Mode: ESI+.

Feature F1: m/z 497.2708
# top (above 70% of base peak)
230.1136 [C9H16N3O4+]
# high (30-70%)
155.0812 [C7H11N2O2+] / 127.0863 [C6H11N2O+]
# mid (10-30%)
213.0866 / 231.1152
# low (below 10%)
133.0602 [C4H9N2O3+] / 250.1544 [C13H20N3O2+] / 240.1691 / 268.0908 / 268.1639
Call: Tentatively CCC(C)C(NC(=O)C1CCCN1C(=O)CN)C(=O)N1CCCC1C(=O)NC(CC(N)=O)C(=O)O or a related isomer (C22H36N6O7, [M+H]+). Likely class: Polypeptides. Confidence 0.52. RT = 144 s.
Possible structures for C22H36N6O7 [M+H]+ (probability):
30% CCC(C)C(NC(=O)C1CCCN1C(=O)CN)C(=O)N1CCCC1C(=O)NC(CC(N)=O)C(=O)O
10% CC(C)CC(NC(=O)C1CCCN1C(=O)CN)C(=O)N1CCCC1C(=O)NC(CC(N)=O)C(=O)O (in silico)
60% something else

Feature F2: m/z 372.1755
# top (above 70% of base peak)
197.1278 [C10H17N2O2+]
# high (30-70%)
129.1015 [C6H13N2O+] / 86.0975 [C5H12N+] / 84.0443 [C4H6NO+] / 102.0540 [C4H8NO2+] / 130.0482 [C5H8NO3+] / 148.0593 [C5H10NO4+]
# mid (10-30%)
110.0698 [C5H8N3+] / 211.1428 [C11H19N2O2+] / 156.1017 [C8H14NO2+]
Call: Ion formula probably C16H26N3O7+. This scan alone may not settle the call. Confidence 0.87. RT = 146 s.
Possible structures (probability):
9% Glu-Leu-Glu, CC(C)CC(NC(=O)C(N)CCC(=O)O)C(=O)NC(CCC(=O)O)C(=O)O as [M+H-H2O]+
3% CC(C)CC(NC(=O)C1CCC(=O)N1)C(=O)NC(CCC(=O)O)C(=O)O as [M+H]+ (in silico)
88% something else

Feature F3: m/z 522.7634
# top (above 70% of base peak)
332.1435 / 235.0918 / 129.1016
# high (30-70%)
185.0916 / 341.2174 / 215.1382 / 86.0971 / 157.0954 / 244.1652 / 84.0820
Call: Small ions: 86.0971 C5H12N+, 84.0820 C5H10N+. Possible markers: 86.0971 (leucine or isoleucine immonium), 84.0820 (lysine or pipecolate immonium). RT = 147 s

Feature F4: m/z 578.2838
# top (above 70% of base peak)
229.1544 [C11H21N2O3+]
# high (30-70%)
185.0914 [C8H13N2O3+]
# mid (10-30%)
312.1902 / 268.1285 / 376.1895 / 120.0798 [C8H10N+] / 116.0695 / 428.2132 / 181.0965 [C9H13N2O2+] / 263.1387 [C14H19N2O3+]
Call: Likely formula C24H43N5O9S ([M+H]+, ion C24H44N5O9S+). Confidence 0.85. RT = 148 s

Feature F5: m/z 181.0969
# top (above 70% of base peak)
125.0701 [C6H9N2O+ loss of C3H4O]
# high (30-70%)
181.0956 [C9H13N2O2+ precursor] / 135.0905 [C8H11N2+ loss of CH2O2]
# mid (10-30%)
153.1005 [C8H13N2O+ loss of CO] / 122.0824 / 122.9978 / 107.0603 [C6H7N2+ loss of C3H6O2] / 97.9668 / 93.0461 [C5H5N2+ loss of C4H8O2] / 121.0759 [C7H9N2+ loss of C2H4O2]
Call: Ion formula probably C9H13N2O2+. Confidence 0.85. RT = 150 s

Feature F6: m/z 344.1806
# top (above 70% of base peak)
201.1227 [C9H17N2O3+]
# high (30-70%)
116.0707 [C5H10NO2+] / 86.0962 [C5H12N+]
# mid (10-30%)
156.1025 [C8H14NO2+] / 187.1089 [C8H15N2O3+] / 141.1013 [C7H13N2O+] / 110.0739 / 127.0873 [C6H11N2O+] / 233.1125 [C9H17N2O5+] / 215.0802 [C12H11N2O2+]
Call: Tentatively Asp-Ile-Pro, CCC(C)C(NC(=O)C(N)CC(=O)O)C(=O)N1CCCC1C(=O)O or a related isomer (C15H25N3O6, [M+H]+). Likely class: Carboxylic acids and derivatives. This scan alone may not settle the call. Confidence 0.51. RT = 154 s.
Possible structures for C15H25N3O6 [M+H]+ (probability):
34% Asp-Ile-Pro, CCC(C)C(NC(=O)C(N)CC(=O)O)C(=O)N1CCCC1C(=O)O
3% Asp-Leu-Pro, CC(C)CC(NC(=O)C(N)CC(=O)O)C(=O)N1CCCC1C(=O)O
63% something else

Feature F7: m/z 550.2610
# top (above 70% of base peak)
322.1130
# high (30-70%)
304.1030 / 235.0826 / 213.1227 [C10H17N2O3+] / 173.1278 [C8H17N2O2+] / 110.0714 [C5H8N3+] / 435.1975
# mid (10-30%)
407.2022 / 234.1076 / 227.1127
Call: Likely formula C24H35N7O8 ([M+H]+, ion C24H36N7O8+). Confidence 0.81. RT = 155 s

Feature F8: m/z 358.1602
# top (above 70% of base peak)
181.0601 [C8H9N2O3+]
# high (30-70%)
86.0973 [C5H12N+] / 201.1236 [C9H17N2O3+] / 141.1023 [C7H13N2O+] / 139.0499 [C6H7N2O2+]
# mid (10-30%)
132.1016 [C6H14NO2+] / 166.0858 [C9H12NO2+] / 120.0811 [C8H10N+] / 247.1238 / 136.0379 [C7H6NO2+]
Call: Ion formula probably C15H24N3O7+. Confidence 0.76. RT = 156 s

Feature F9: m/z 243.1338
# top (above 70% of base peak)
84.0448 [C4H6NO+]
# high (30-70%)
86.0965 [C5H12N+] / 132.1012 [C6H14NO2+] / 197.1284 [C10H17N2O2+ loss of CH2O2]
# mid (10-30%)
182.0819 [C9H12NO3+ loss of C2H7NO] / 120.0805 [C8H10N+] / 84.0805 [C5H10N+]
# low (below 10%)
110.0682 / 130.0544 / 87.0988
Call: Likely formula C11H18N2O4 ([M+H]+, ion C11H19N2O4+). Likely class: Carboxylic acids and derivatives. Confidence 0.78. RT = 161 s.
Possible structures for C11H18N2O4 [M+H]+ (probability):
19% Pyroglutamylleucine, CC(C)CC(NC(=O)C1CCC(=O)N1)C(=O)O
5% PyroglutamylIsoleucine, CCC(C)C(NC(=O)C1CCC(=O)N1)C(=O)O
3% CC=C(NC=O)C(=O)NC(CC(C)C)C(=O)O (in silico)
73% something else

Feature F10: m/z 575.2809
# top (above 70% of base peak)
428.2120 / 217.1330 [C13H17N2O+] / 231.0970
# high (30-70%)
245.1273 / 226.1183 [C10H16N3O3+] / 215.1388 [C10H19N2O3+] / 120.0806 [C8H10N+] / 331.1606 / 575.2804 [C27H39N6O8+ precursor]
# mid (10-30%)
429.2150
Call: Likely NC(=O)CCC(NC(=O)C1CCCN1C(=O)C1CCCN1C(=O)C(N)Cc1ccccc1)C(=O)NC(CO)C(=O)O or a close isomer (C27H38N6O8, [M+H]+). Likely class: Polypeptides. Confidence 0.72. RT = 164 s.
Possible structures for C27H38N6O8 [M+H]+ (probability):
72% NC(=O)CCC(NC(=O)C1CCCN1C(=O)C1CCCN1C(=O)C(N)Cc1ccccc1)C(=O)NC(CO)C(=O)O
28% something else

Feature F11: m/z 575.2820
# top (above 70% of base peak)
573.3137
# high (30-70%)
217.1324 [C13H17N2O+] / 428.2134 / 331.1609 / 245.1282 [C14H17N2O2+]
# mid (10-30%)
120.0804 [C8H10N+] / 169.1085 [C7H13N4O+] / 197.1033 / 226.1181 [C10H16N3O3+] / 556.2874
Call: Likely formula C27H38N6O8 ([M+H]+, ion C27H39N6O8+). Confidence 0.75. RT = 177 s.
Possible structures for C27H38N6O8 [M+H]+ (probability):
43% NC(=O)CCC(NC(=O)C1CCCN1C(=O)C1CCCN1C(=O)C(N)Cc1ccccc1)C(=O)NC(CO)C(=O)O
57% something else

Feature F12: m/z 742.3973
# top (above 70% of base peak)
742.3981 [C33H56N7O12+ precursor] / 284.1239
# high (30-70%)
383.1920 / 496.2765 / 397.2073
# mid (10-30%)
468.2800 / 643.3290 [C28H47N6O11+ loss of C5H9NO] / 595.3452 / 497.2788 / 155.0820 [C7H11N2O2+]
Call: Tentatively CCC(C)C(NC(=O)C(CCC(=O)O)NC(=O)CNC(=O)C1CCCN1C(=O)C(N)C(C)C)C(=O)NC(C(=O)NC(CCC(=O)O)C(=O)O)C(C)C or a related isomer (C33H55N7O12, [M+H]+). Confidence 0.62. RT = 181 s.
Possible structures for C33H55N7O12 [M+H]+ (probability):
62% CCC(C)C(NC(=O)C(CCC(=O)O)NC(=O)CNC(=O)C1CCCN1C(=O)C(N)C(C)C)C(=O)NC(C(=O)NC(CCC(=O)O)C(=O)O)C(C)C
3% CC(C)CC(NC(=O)C(CCC(=O)O)NC(=O)CNC(=O)C1CCCN1C(=O)C(N)C(C)C)C(=O)NC(C(=O)NC(CCC(=O)O)C(=O)O)C(C)C (in silico)
35% something else

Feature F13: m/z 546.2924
# top (above 70% of base peak)
233.1291 [C13H17N2O2+]
# high (30-70%)
261.1237 [C14H17N2O3+]
# mid (10-30%)
376.1863 / 279.1340 [C14H19N2O4+] / 234.1315 / 136.0762 [C8H10NO+] / 116.0708 [C5H10NO2+] / 143.1183 [C7H15N2O+]
# low (below 10%)
262.1263 / 171.1128 [C8H15N2O2+]
Call: Tentatively CC(N)C(=O)NC(C(=O)N1CCCC1C(=O)NC(Cc1ccc(O)cc1)C(=O)N1CCCC1C(=O)O)C(C)C or a related isomer (C27H39N5O7, [M+H]+). Confidence 0.64. RT = 182 s.
Possible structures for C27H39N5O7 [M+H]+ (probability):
64% CC(N)C(=O)NC(C(=O)N1CCCC1C(=O)NC(Cc1ccc(O)cc1)C(=O)N1CCCC1C(=O)O)C(C)C
36% something else

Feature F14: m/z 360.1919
# top (above 70% of base peak)
213.1230 [C10H17N2O3+]
# high (30-70%)
120.0807 [C8H10N+]
# mid (10-30%)
116.0705 [C5H10NO2+] / 169.0759 [C11H9N2+] / 217.1337 [C13H17N2O+]
# low (below 10%)
214.1258 / 86.0960 [C5H12N+] / 245.1274 [C14H17N2O2+] / 201.1258 / 103.0535 [C8H7+]
Call: Likely Phe-Pro-Pro, NC(Cc1ccccc1)C(=O)N1CCCC1C(=O)N1CCCC1C(=O)O or a close isomer (C19H25N3O4, [M+H]+). Confidence 0.73. RT = 184 s.
Possible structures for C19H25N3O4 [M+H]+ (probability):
73% Phe-Pro-Pro, NC(Cc1ccccc1)C(=O)N1CCCC1C(=O)N1CCCC1C(=O)O
27% something else

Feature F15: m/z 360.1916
# top (above 70% of base peak)
213.1232 [C10H17N2O3+] / 120.0807 [C8H10N+]
# high (30-70%)
217.1327 [C13H17N2O+] / 116.0704 [C5H10NO2+]
# mid (10-30%)
144.1027 [C7H14NO2+] / 214.1239 / 201.1244 [C9H17N2O3+]
# low (below 10%)
215.1350 / 98.0591 [C5H8NO+] / 155.1176 [C8H15N2O+]
Call: Likely Phe-Pro-Pro, NC(Cc1ccccc1)C(=O)N1CCCC1C(=O)N1CCCC1C(=O)O or a close isomer (C19H25N3O4, [M+H]+). Likely class: Polypeptides. Confidence 0.72. RT = 192 s.
Possible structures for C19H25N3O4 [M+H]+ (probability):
72% Phe-Pro-Pro, NC(Cc1ccccc1)C(=O)N1CCCC1C(=O)N1CCCC1C(=O)O
28% something else

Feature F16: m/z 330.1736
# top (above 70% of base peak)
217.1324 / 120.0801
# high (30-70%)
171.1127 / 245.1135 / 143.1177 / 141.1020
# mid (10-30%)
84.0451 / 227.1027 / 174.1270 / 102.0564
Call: Small ions: 102.0564 C4H8NO2+, 84.0451 C4H6NO+. Possible markers: 84.0451 (glutamate or glutamine fragment). RT = 196 s

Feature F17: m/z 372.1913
# top (above 70% of base peak)
132.0808 [C9H10N+]
# high (30-70%)
128.0708 [C6H10NO2+] / 201.1384 [C13H17N2+]
# mid (10-30%)
229.1330 [C14H17N2O+] / 275.1385 [C15H19N2O3+ loss of C5H7NO]
# low (below 10%)
202.1420 / 100.0772 [C5H10NO+] / 133.0848 / 105.0701 [C8H9+] / 257.1282 [C15H17N2O2+]
Call: Ion formula probably C20H26N3O4+. Confidence 0.65. RT = 198 s

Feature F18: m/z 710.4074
# top (above 70% of base peak)
215.1389 [C10H19N2O3+]
# high (30-70%)
710.4071 [C33H56N7O10+ precursor] / 272.1602
# mid (10-30%)
280.1649 / 326.1704 / 439.2542 / 393.2482 / 496.2753 / 308.1605 / 478.2652
Call: Tentatively CC(C)CC(NC(=O)C(NC(=O)C1CCCN1C(=O)C(N)CCC(=O)O)C(C)C)C(=O)NCC(=O)N1CCCC1C(=O)NC(C(=O)O)C(C)C or a related isomer (C33H55N7O10, [M+H]+). Confidence 0.66. RT = 205 s.
Possible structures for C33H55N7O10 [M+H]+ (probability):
66% CC(C)CC(NC(=O)C(NC(=O)C1CCCN1C(=O)C(N)CCC(=O)O)C(C)C)C(=O)NCC(=O)N1CCCC1C(=O)NC(C(=O)O)C(C)C
34% something else

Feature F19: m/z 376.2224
# top (above 70% of base peak)
229.1543 [C11H21N2O3+]
# high (30-70%)
120.0804 [C8H10N+] / 263.1373 [C14H19N2O3+]
# mid (10-30%)
230.1577 / 110.0718 [C5H8N3+] / 129.1045 / 183.1498 [C10H19N2O+] / 116.0703 [C5H10NO2+] / 217.1315
# low (below 10%)
261.1220 [C14H17N2O3+]
Call: Ion formula probably C20H30N3O4+. Confidence 0.56. RT = 211 s.
Possible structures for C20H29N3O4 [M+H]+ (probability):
20% Phe-Pro-Ile, CCC(C)C(NC(=O)C1CCCN1C(=O)C(N)Cc1ccccc1)C(=O)O
13% CC(C)C(NC(=O)C1CCN(C(=O)C(N)Cc2ccccc2)CC1)C(=O)O
3% Ile-Phe-Pro, CCC(C)C(N)C(=O)NC(Cc1ccccc1)C(=O)N1CCCC1C(=O)O
64% something else

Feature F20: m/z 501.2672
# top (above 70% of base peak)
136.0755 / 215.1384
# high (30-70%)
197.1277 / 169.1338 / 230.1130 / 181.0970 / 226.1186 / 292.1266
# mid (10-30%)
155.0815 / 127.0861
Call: Unassigned. RT = 216 s

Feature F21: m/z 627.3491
# top (above 70% of base peak)
383.2285 / 229.1545 [C11H21N2O3+]
# high (30-70%)
286.1756 / 155.0816 [C7H11N2O2+]
# mid (10-30%)
217.1331 [C13H17N2O+] / 384.2309 / 245.1279 [C14H17N2O2+] / 627.3480 [C32H47N6O7+ precursor] / 230.1576 / 337.2229
Call: Likely Isoleucine, L-prolyl-phenylalanyl-prolylglycyl-prolyl-, CCC(C)C(NC(=O)C1CCCN1C(=O)CNC(=O)C1CCCN1C(=O)C(Cc1ccccc1)NC(=O)C1CCCN1)C(=O)O or a close isomer (C32H46N6O7, [M+H]+). Likely class: Polypeptides. Confidence 0.70. RT = 218 s.
Possible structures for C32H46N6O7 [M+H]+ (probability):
70% Isoleucine, L-prolyl-phenylalanyl-prolylglycyl-prolyl-, CCC(C)C(NC(=O)C1CCCN1C(=O)CNC(=O)C1CCCN1C(=O)C(Cc1ccccc1)NC(=O)C1CCCN1)C(=O)O
3% CC(C)CC(NC(=O)C1CCCN1C(=O)CNC(=O)C1CCCN1C(=O)C(Cc1ccccc1)NC(=O)C1CCCN1)C(=O)O (in silico)
27% something else

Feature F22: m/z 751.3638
# top (above 70% of base peak)
751.3624 [C38H51N6O10+ precursor] / 489.2318 / 263.1378
# high (30-70%)
326.1703 / 261.1229 [C14H17N2O3+] / 233.1277 [C13H17N2O2+] / 490.2345 / 197.1284 [C10H17N2O2+] / 169.1333 [C9H17N2O+]
# mid (10-30%)
166.0853 [C9H12NO2+]
Call: Likely CC(C)C(NC(=O)C1CCCN1C(=O)C(N)Cc1ccc(O)cc1)C(=O)NC(CCC(=O)O)C(=O)N1CCCC1C(=O)NC(Cc1ccccc1)C(=O)O or a close isomer (C38H50N6O10, [M+H]+). Likely class: Carboxylic acids and derivatives. Confidence 0.76. RT = 219 s.
Possible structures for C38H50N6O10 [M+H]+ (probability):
76% CC(C)C(NC(=O)C1CCCN1C(=O)C(N)Cc1ccc(O)cc1)C(=O)NC(CCC(=O)O)C(=O)N1CCCC1C(=O)NC(Cc1ccccc1)C(=O)O
24% something else

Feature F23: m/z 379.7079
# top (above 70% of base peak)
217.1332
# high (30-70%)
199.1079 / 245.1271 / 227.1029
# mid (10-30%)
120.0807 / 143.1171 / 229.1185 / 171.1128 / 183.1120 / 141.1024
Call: No confident match or formula. RT = 223 s

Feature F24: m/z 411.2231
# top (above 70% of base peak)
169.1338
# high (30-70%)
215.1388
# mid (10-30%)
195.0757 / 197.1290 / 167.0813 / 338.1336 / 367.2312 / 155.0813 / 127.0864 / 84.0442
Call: Losses from the precursor: CO2 to 367.2312. RT = 224 s

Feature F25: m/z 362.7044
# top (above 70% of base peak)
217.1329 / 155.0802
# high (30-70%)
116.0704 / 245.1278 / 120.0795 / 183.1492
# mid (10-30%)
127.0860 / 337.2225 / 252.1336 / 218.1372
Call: Small ions: 116.0704 C5H10NO2+. RT = 225 s

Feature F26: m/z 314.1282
# top (above 70% of base peak)
182.0837
# mid (10-30%)
181.0753 [C12H9N2+] / 314.1274 [C20H16N3O+ precursor] / 183.0874
# low (below 10%)
195.0513 / 169.0744 [C11H9N2+] / 195.1160 / 116.0690 / 110.0694 / 286.1304
Call: Tentatively 3-(9H-pyrido[3,4-b]indol-1-ylmethyl)-1,3-dihydroindol-2-one, O=C1Nc2ccccc2C1Cc1nccc2c1[nH]c1ccccc12 (C20H15N3O, [M+H]+). This scan alone may not settle the call. Confidence 0.61. RT = 241 s.
Possible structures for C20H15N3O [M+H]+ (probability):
61% 3-(9H-pyrido[3,4-b]indol-1-ylmethyl)-1,3-dihydroindol-2-one, O=C1Nc2ccccc2C1Cc1nccc2c1[nH]c1ccccc12
39% something else

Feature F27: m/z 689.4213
# top (above 70% of base peak)
279.1334 / 298.2115
# high (30-70%)
185.1284 [C9H17N2O2+]
# mid (10-30%)
411.2943 / 299.2133 / 280.1360 / 86.0976 [C5H12N+] / 383.2990 / 253.1897 / 157.1341 [C8H17N2O+]
Call: Ion formula probably C35H57N6O8+. This ion alone may not settle the call. Confidence 0.81. RT = 242 s

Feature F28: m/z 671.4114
# top (above 70% of base peak)
473.2755
# mid (10-30%)
474.2778 / 376.2220 / 263.1384 [C14H19N2O3+] / 245.1278 [C14H17N2O2+] / 217.1332 [C13H17N2O+]
# low (below 10%)
279.1695 / 360.1902 / 120.0809 [C8H10N+] / 377.2238
Call: Tentatively CC(C)CC(NC(=O)C(Cc1ccccc1)NC(=O)C1CCCN1C(=O)C1CCCN1C(=O)C(NC(=O)C(N)C(C)C)C(C)C)C(=O)O or a related isomer (C35H54N6O7, [M+H]+). Likely class: Polypeptides. Confidence 0.58. RT = 245 s.
Possible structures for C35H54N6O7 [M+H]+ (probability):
58% CC(C)CC(NC(=O)C(Cc1ccccc1)NC(=O)C1CCCN1C(=O)C1CCCN1C(=O)C(NC(=O)C(N)C(C)C)C(C)C)C(=O)O
5% CCC(C)C(NC(=O)C(Cc1ccccc1)NC(=O)C1CCCN1C(=O)C1CCCN1C(=O)C(NC(=O)C(N)C(C)C)C(C)C)C(=O)O (in silico)
37% something else

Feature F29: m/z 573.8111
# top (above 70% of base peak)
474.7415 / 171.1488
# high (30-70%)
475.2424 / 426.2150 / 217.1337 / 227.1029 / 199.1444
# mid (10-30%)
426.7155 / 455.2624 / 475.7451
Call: No confident match or formula. RT = 246 s

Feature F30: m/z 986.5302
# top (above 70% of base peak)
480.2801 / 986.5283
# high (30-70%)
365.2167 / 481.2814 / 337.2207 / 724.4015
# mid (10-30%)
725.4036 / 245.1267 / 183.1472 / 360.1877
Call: Tentatively CCC(C)C(NC(=O)C1CCCN1C(=O)CNC(=O)C1CCCN1C(=O)C(Cc1ccccc1)NC(=O)C1CCCN1C(=O)C(Cc1ccc(O)cc1)NC(=O)C(N)C(C)C)C(=O)N1CCCC1C(=O)O or a related isomer (C51H71N9O11, [M+H]+). Likely class: Carboxylic acids and derivatives. Confidence 0.52. RT = 251 s.
Possible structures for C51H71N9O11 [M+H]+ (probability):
52% CCC(C)C(NC(=O)C1CCCN1C(=O)CNC(=O)C1CCCN1C(=O)C(Cc1ccccc1)NC(=O)C1CCCN1C(=O)C(Cc1ccc(O)cc1)NC(=O)C(N)C(C)C)C(=O)N1CCCC1C(=O)O
3% CC(C)CC(NC(=O)C1CCCN1C(=O)CNC(=O)C1CCCN1C(=O)C(Cc1ccccc1)NC(=O)C1CCCN1C(=O)C(Cc1ccc(O)cc1)NC(=O)C(N)C(C)C)C(=O)N1CCCC1C(=O)O (in silico)
45% something else

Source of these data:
Source given for the study: environmental samples
Acquired on: maXis
Preparation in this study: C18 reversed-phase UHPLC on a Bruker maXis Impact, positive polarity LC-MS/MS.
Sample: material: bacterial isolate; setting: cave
Study: Cave Bacteria Metabolic Profiling
Tags: Cave Bacteria
